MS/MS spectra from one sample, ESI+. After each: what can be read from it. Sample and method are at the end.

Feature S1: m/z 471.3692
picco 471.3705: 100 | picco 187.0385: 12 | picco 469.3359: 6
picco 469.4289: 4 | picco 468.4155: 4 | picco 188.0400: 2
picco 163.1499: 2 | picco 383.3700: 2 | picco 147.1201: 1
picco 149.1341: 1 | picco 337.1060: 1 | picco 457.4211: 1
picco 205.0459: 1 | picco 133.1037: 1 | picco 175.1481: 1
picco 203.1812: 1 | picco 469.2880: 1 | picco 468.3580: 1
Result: Fragments with one fitting formula: 163.1499 C12H19+, 149.1341 C11H17+. RT 510 s.

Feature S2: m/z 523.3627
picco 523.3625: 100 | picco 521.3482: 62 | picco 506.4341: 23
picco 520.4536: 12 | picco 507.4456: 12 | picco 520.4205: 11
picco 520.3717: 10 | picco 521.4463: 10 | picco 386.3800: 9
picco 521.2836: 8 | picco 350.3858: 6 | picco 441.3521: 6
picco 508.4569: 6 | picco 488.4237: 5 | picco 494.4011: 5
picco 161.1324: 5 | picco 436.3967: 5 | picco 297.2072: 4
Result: Tentative composition C28H52NaO7+. A better scan would help confirm this. RT 517 s.

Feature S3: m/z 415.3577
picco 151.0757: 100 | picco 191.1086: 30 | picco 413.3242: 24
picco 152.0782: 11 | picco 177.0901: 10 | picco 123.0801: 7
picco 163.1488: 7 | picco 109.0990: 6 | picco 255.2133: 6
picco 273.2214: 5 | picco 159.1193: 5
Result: Tentative composition C28H47O2+. Likely class: Prenol lipids. Confidence 0.87. RT 521 s.
Annotated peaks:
- m/z 123.0801 C8H11O+
- m/z 151.0757 C9H11O2+
- m/z 163.1488 C12H19+
- m/z 177.0901 C11H13O2+
- m/z 191.1086 C12H15O2+
- m/z 255.2133 C19H27+ (C9H20O2 lost)
- m/z 273.2214 C19H29O+ (C9H18O lost)
Structure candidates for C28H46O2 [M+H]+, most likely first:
- CC(C)=CCCC(C)CCCC(C)CCCC1(C)CCc2cc(O)c(C)c(C)c2O1 (28%)
- CC(C)=CCCC(C)CCCC(C)CCCC1(C)CCc2c(C)c(O)cc(C)c2O1 (13%)
- something else (59%)

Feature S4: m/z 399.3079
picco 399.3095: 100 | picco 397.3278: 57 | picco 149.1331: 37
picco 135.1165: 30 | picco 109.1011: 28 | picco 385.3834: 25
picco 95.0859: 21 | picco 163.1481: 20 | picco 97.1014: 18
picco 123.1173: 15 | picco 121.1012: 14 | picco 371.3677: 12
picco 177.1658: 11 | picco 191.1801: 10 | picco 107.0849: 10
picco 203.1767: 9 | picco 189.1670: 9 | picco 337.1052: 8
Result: Fragments with one fitting formula: 149.1331 C11H17+, 123.1173 C9H15+, 97.1014 C7H13+. RT 530 s.

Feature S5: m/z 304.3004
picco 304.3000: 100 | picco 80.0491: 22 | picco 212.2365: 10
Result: Tentatively Cetylpyridinium, CCCCCCCCCCCCCCCC[n+]1ccccc1 or a related isomer (C21H38N, [M]+). Confidence 0.66. RT 726 s.
Annotated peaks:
- m/z 80.0491 C5H6N+
- m/z 212.2365 C14H30N+ (C7H8 lost)
- m/z 304.3000 precursor
Structure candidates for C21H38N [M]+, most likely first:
- Cetylpyridinium, CCCCCCCCCCCCCCCC[n+]1ccccc1 (66%)
- Benzododecinium, CCCCCCCCCCCC[N+](C)(C)Cc1ccccc1 (6%)
- something else (28%)

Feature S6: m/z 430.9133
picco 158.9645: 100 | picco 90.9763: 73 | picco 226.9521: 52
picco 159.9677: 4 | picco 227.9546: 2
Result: Reads as inorganic or metal-containing ion. Confidence 0.80. RT 734 s.

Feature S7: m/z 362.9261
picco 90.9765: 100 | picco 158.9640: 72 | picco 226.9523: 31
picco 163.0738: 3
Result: Reads as inorganic or metal-containing ion. Confidence 0.80. RT 735 s.

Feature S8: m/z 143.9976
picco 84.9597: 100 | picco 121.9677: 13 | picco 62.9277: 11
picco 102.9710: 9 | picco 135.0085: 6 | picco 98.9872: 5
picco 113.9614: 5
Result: Reads as inorganic or metal-containing ion. Confidence 0.80. RT 739 s.

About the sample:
Species: Homo sapiens
MS platform: impact
Preparation in this study: C18 reversed-phase UHPLC on a Bruker Maxis Impact, positive polarity LC-MS/MS. Solvent blanks, standard mixes and swab blanks run alongside samples.
Run details: material: Urine; method: C18 RP-UHPLC, positive mode, Bruker Maxis Impact
Data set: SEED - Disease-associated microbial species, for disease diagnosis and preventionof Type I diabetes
